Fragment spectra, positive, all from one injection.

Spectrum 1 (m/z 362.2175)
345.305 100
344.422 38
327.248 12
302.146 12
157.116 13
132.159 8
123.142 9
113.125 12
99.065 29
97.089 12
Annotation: The ion is C17H32NO7+. This scan alone may not settle the call. Some main peaks are unassigned, so the spectrum may be mixed. RT 11.4 min.

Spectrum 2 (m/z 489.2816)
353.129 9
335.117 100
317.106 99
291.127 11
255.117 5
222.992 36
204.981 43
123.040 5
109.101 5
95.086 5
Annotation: Ion formula probably C26H42NaO7+. This scan alone may not settle the call. Some main peaks are unassigned, so the spectrum may be mixed. RT 11.4 min.

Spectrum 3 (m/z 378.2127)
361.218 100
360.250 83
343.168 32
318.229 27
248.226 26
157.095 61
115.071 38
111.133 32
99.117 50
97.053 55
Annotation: By mass alone: 99.117 C7H15+. No confident formula. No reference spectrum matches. RT 11.4 min.

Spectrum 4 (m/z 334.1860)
215.128 100 C11H19O4+ loss of C4H9NO3
169.086 49 C9H13O3+ loss of C6H15NO4
131.070 36 C6H11O3+
115.075 61 C6H11O2+
113.060 63 C6H9O2+
111.081 38 C7H11O+
109.065 33 C7H9O+
101.060 52 C5H9O2+
99.044 53 C5H7O2+
97.065 75 C6H9O+
Annotation: Ion formula probably C15H28NO7+. This spectrum alone may not be enough to confirm it. RT 11.5 min.

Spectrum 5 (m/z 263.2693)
245.227 3
245.154 5
245.118 4
217.159 3
217.122 3
203.107 3
137.096 3
132.138 100 C7H18NO+ loss of C7H17NO
123.080 3
104.992 9
Annotation: Ion formula probably C14H35N2O2+. RT 11.5 min.

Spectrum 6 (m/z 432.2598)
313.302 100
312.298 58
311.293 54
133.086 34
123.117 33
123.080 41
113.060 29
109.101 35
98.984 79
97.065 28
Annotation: By mass alone: 133.086 C6H13O3+, 123.117 C9H15+, 113.060 C6H9O2+, 109.101 C8H13+, 97.065 C6H9O+. Commonly read as 133.086 (polyethylene glycol unit), though other structures fit. No confident formula. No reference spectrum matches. RT 11.5 min.

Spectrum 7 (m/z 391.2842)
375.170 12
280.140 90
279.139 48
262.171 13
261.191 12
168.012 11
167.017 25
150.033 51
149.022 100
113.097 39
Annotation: Ion formula probably C24H39O4+. Some main peaks are unassigned, so the spectrum may be mixed. RT 11.6 min.

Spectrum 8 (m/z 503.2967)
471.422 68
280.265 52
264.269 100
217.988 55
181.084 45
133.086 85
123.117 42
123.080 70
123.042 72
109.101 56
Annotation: By mass alone: 133.086 C6H13O3+, 123.117 C9H15+, 109.101 C8H13+. Commonly read as 133.086 (polyethylene glycol unit), though other structures fit. No confident formula. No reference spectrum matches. RT 11.6 min.

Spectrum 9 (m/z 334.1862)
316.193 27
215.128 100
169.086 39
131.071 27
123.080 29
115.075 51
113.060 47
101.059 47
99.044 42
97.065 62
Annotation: By mass alone: 131.071 C6H11O3+, 115.075 C6H11O2+, 113.060 C6H9O2+, 99.044 C5H7O2+, 97.065 C6H9O+. Ranked ion formulas (unconfirmed): C15H28NO7+, score 0.47. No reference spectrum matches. RT 11.6 min.

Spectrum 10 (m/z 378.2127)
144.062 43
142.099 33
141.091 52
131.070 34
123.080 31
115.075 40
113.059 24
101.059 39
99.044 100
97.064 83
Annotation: By mass alone: 141.091 C8H13O2+, 131.070 C6H11O3+. Ranked ion formulas (unconfirmed): C17H32NO8+, score 0.38. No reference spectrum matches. RT 11.6 min.

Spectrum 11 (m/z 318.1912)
157.086 38 C8H13O3+ loss of C7H15NO3
125.060 6 C7H9O2+ loss of C8H19NO4
123.080 8 C8H11O+ loss of C7H17NO5
115.075 32 C6H11O2+
113.060 11 C6H9O2+
109.065 6 C7H9O+
101.060 13 C5H9O2+
99.044 100 C5H7O2+
97.065 43 C6H9O+
95.085 7 C7H11+
Annotation: Ion C15H28NO6+, likely [M+NH4]+ of C15H24O6; structure open. RT 11.7 min.
Candidates for C15H24O6 [M+NH4]+, with the chance of each: CC=COC1C(C2COC(C)(C)O2)OC2OC(C)(C)OC21, p=0.11; something else, p=0.89

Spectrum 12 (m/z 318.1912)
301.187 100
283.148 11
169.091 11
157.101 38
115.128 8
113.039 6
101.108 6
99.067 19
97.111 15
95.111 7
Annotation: The ion is C15H28NO6+. This scan alone may not settle the call. RT 11.7 min.

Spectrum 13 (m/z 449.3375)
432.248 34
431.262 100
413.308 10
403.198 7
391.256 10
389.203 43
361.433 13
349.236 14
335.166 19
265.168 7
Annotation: Ion formula probably C26H45N2O4+. This scan alone may not settle the call. Some main peaks are unassigned, so the spectrum may be mixed. RT 11.7 min.

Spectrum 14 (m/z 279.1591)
279.157 100 precursor
261.220 11
261.186 9
261.148 11 C16H21O3+ loss of H2O
221.116 9
191.105 16
149.023 62 C8H5O3+ loss of C8H18O
137.096 11 C9H13O+ loss of C7H10O3
109.101 12 C8H13+ loss of C8H10O4
95.085 13 C7H11+ loss of C9H12O4
Annotation: Ion C16H23O4+, likely [M+H]+ of C16H22O4; structure open. RT 11.7 min.
Candidates for C16H22O4 [M+H]+, with the chance of each: Dibutyl phthalate, CCCCOC(=O)c1ccccc1C(=O)OCCCC, p=0.17; Octyl hydrogen phthalate, CCCCCCCCOC(=O)c1ccccc1C(=O)O, p=0.04; something else, p=0.79

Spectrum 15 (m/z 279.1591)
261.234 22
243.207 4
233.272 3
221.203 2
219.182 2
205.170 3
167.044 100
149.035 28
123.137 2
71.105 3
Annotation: The ion is C16H23O4+. This scan alone may not settle the call. Some main peaks are unassigned, so the spectrum may be mixed. RT 11.7 min.

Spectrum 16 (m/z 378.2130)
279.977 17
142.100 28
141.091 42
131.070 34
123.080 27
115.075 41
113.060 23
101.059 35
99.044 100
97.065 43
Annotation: By mass alone: 141.091 C8H13O2+, 131.070 C6H11O3+, 123.080 C8H11O+, 113.060 C6H9O2+, 99.044 C5H7O2+. Ranked ion formulas (unconfirmed): C17H32NO8+, score 0.32. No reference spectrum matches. RT 11.8 min.

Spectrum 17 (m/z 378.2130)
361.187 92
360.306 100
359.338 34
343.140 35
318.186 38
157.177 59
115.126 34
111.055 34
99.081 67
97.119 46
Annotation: Neutral losses: NH3 to 361.187. By mass alone: 111.055 C5H7N2O+, 99.081 C6H11O+. No confident formula. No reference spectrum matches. RT 11.8 min.

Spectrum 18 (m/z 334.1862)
215.127 100 C11H19O4+ loss of C4H9NO3
171.101 37 C9H15O3+ loss of C6H13NO4
169.086 100 C9H13O3+ loss of C6H15NO4
131.070 64 C6H11O3+
127.075 30 C7H11O2+
115.075 90 C6H11O2+
113.060 64 C6H9O2+
101.059 77 C5H9O2+
99.044 82 C5H7O2+
97.065 92 C6H9O+
Annotation: Ion formula probably C15H28NO7+. This spectrum alone may not be enough to confirm it. RT 11.8 min.

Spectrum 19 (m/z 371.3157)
311.295 6 C20H39O2+ loss of C2H4O2
268.264 10
255.121 6
209.079 6
147.065 15 C6H11O4+
133.086 9
129.055 100 C6H9O3+
123.042 6
111.044 96 C6H7O2+
101.060 45 C5H9O2+
Annotation: Tentatively Di(2-ethylhexyl) adipate, CCCCC(CC)COC(=O)CCCCC(=O)OCC(CC)CCCC (C22H42O4, [M+H]+). Likely class: Fatty Acyls. RT 11.8 min.
Candidates for C22H42O4 [M+H]+, with the chance of each: Di(2-ethylhexyl) adipate, CCCCC(CC)COC(=O)CCCCC(=O)OCC(CC)CCCC, p=0.67; Dioctyl adipate, CCCCCCCCOC(=O)CCCCC(=O)OCCCCCCCC, p=0.11; something else, p=0.22

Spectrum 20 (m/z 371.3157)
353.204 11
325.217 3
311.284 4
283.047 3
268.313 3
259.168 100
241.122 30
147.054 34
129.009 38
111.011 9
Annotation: The ion is C22H43O4+. This scan alone may not settle the call. Some main peaks are unassigned, so the spectrum may be mixed. RT 11.9 min.

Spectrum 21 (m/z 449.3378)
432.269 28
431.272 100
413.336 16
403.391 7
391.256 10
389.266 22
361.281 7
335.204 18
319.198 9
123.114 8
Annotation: Ion formula probably C26H45N2O4+. This scan alone may not settle the call. Some main peaks are unassigned, so the spectrum may be mixed. RT 11.9 min.

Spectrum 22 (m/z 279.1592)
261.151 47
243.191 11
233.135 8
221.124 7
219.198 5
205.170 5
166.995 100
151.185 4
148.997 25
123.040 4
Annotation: The ion is C16H23O4+. This scan alone may not settle the call. Some main peaks are unassigned, so the spectrum may be mixed. RT 11.9 min.

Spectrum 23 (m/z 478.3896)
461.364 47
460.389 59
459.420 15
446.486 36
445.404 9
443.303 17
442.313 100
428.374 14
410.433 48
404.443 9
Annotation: Ion formula probably C29H52NO4+. This scan alone may not settle the call. Some main peaks are unassigned, so the spectrum may be mixed. RT 11.9 min.

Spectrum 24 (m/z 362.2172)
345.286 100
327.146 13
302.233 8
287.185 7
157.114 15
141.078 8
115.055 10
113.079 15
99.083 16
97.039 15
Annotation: The ion is C17H32NO7+. This scan alone may not settle the call. Some main peaks are unassigned, so the spectrum may be mixed. RT 12.0 min.

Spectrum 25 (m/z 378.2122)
157.086 20 C8H13O3+
142.099 34
141.091 50 C8H13O2+
131.071 25 C6H11O3+
123.081 25 C8H11O+
115.075 40 C6H11O2+
113.060 51 C6H9O2+
101.060 32 C5H9O2+
99.044 100 C5H7O2+
97.064 86 C6H9O+
Annotation: Ion formula probably C17H32NO8+. This spectrum alone may not be enough to confirm it. RT 12.0 min.

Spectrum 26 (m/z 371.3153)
311.294 7 C20H39O2+ loss of C2H4O2
285.010 4
268.263 11
183.063 6
147.065 17 C6H11O4+
133.086 10
129.055 100 C6H9O3+
123.042 5
111.044 90 C6H7O2+
101.060 40 C5H9O2+
Annotation: Tentatively Di(2-ethylhexyl) adipate, CCCCC(CC)COC(=O)CCCCC(=O)OCC(CC)CCCC (C22H42O4, [M+H]+). Likely class: Fatty Acyls. RT 12.0 min.
Candidates for C22H42O4 [M+H]+, with the chance of each: Di(2-ethylhexyl) adipate, CCCCC(CC)COC(=O)CCCCC(=O)OCC(CC)CCCC, p=0.67; Dioctyl adipate, CCCCCCCCOC(=O)CCCCC(=O)OCCCCCCCC, p=0.11; something else, p=0.22

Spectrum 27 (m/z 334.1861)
241.273 22
215.128 100 C11H19O4+ loss of C4H9NO3
169.086 36 C9H13O3+ loss of C6H15NO4
123.080 19 C8H11O+
115.075 30 C6H11O2+
113.060 45 C6H9O2+
109.065 28 C7H9O+
101.060 41 C5H9O2+
99.044 44 C5H7O2+
97.065 67 C6H9O+
Annotation: Ion formula probably C15H28NO7+. This scan alone may not settle the call. RT 12.0 min.

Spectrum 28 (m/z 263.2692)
245.227 3
245.190 2
245.154 4
217.159 2
203.107 2
146.154 2
137.096 2
132.138 100 C7H18NO+ loss of C7H17NO
123.081 2
104.992 10
Annotation: Ion formula probably C14H35N2O2+. RT 12.1 min.

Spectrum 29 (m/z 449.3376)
431.351 67
389.204 50
387.294 48
221.055 61
123.080 43 C8H11O+
115.075 53 C6H11O2+
111.081 41 C7H11O+
109.102 66 C8H13+
97.064 100 C6H9O+
95.085 48 C7H11+
Annotation: Ion formula probably C26H45N2O4+. This scan alone may not settle the call. RT 12.1 min.

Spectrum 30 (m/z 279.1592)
279.157 100 precursor
261.221 17
261.184 9
261.148 10 C16H21O3+ loss of H2O
191.105 12
149.023 8 C8H5O3+ loss of C8H18O
137.096 12 C9H13O+ loss of C7H10O3
123.117 10 C9H15+ loss of C7H8O4
109.101 12 C8H13+ loss of C8H10O4
95.085 9 C7H11+ loss of C9H12O4
Annotation: Ion C16H23O4+, likely [M+H]+ of C16H22O4; structure open. RT 12.1 min.
Candidates for C16H22O4 [M+H]+, with the chance of each: Dibutyl phthalate, CCCCOC(=O)c1ccccc1C(=O)OCCCC, p=0.10; something else, p=0.90

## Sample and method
Instrument: LTQ Velos ETD
Method: LC-MS/MS lipidomics positive mode
Run type: pooled QC
Dataset: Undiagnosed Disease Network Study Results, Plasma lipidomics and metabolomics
